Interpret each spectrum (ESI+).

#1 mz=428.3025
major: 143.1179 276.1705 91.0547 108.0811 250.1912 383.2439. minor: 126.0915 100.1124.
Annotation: Tentative formulas, best first: C24H38N5O2+ (score 0.74, explains 100%). The first would be C24H37N5O2 as [M+H]+. Assuming C24H38N5O2+: main product ions: 383.2439 C22H31N4O2+, 276.1705 C15H22N3O2+, 250.1912 C14H24N3O+, 143.1179 C7H15N2O+, 126.0915 C7H12NO+, 108.0811 C7H10N+, 91.0547 C7H7+. Neutral losses: C2H7N to 383.2439. Observed at 5.7 min.

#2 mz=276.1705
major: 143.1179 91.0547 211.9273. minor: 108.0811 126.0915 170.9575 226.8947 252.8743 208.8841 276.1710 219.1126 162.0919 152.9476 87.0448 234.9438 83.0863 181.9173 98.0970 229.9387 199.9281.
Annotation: Tentative formulas, best first: C15H22N3O2+ (score 0.39, explains 55%). Small ions: 143.1179 C7H15N2O+, 126.0915 C7H12NO+, 108.0811 C7H10N+, 91.0547 C7H7+, 87.0448 C4H7O2+, 83.0863 C6H11+. Often a marker: 91.0547 (benzyl or tropylium); isomers are possible. Observed at 5.7 min.

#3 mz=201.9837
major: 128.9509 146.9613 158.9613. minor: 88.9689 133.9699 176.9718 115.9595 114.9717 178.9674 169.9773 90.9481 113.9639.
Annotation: Likely inorganic or metal-containing ion. Observed at 5.7 min.

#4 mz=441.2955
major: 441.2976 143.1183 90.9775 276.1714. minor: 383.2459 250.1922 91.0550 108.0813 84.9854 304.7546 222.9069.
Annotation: Small ions: 143.1183 C7H15N2O+, 108.0813 C7H10N+. Observed at 5.7 min.

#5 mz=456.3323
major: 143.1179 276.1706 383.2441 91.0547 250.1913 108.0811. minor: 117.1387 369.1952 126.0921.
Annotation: Ion formula probably C25H46NO6+. This ion alone may not settle the call. Much of the strong signal is not assigned to this ion. Observed at 5.7 min.

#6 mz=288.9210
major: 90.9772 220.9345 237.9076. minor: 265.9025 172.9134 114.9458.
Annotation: Likely inorganic or metal-containing ion. Observed at 5.9 min.

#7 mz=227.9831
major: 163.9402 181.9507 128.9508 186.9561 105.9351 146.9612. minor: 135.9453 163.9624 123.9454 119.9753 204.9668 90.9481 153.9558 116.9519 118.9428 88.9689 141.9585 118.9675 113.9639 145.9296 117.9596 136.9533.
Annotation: Likely inorganic or metal-containing ion. Observed at 6.0 min.

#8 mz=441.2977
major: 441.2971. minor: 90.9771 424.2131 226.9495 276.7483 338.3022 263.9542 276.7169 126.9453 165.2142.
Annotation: Ion formula probably C26H42NaO4+. A better scan would help confirm this. Observed at 6.2 min.

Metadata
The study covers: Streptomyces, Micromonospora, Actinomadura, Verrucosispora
Instrument: Q Exactive
Preparation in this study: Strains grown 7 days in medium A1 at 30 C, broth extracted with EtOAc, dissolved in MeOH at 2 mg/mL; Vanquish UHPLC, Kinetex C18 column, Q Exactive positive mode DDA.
Medium: medium A1
Method: Q Exactive, C18, positive mode
Time: 7 days
Strain: PTE-067
Extract: ethyl acetate
Material: bacterial culture crude extract
Study: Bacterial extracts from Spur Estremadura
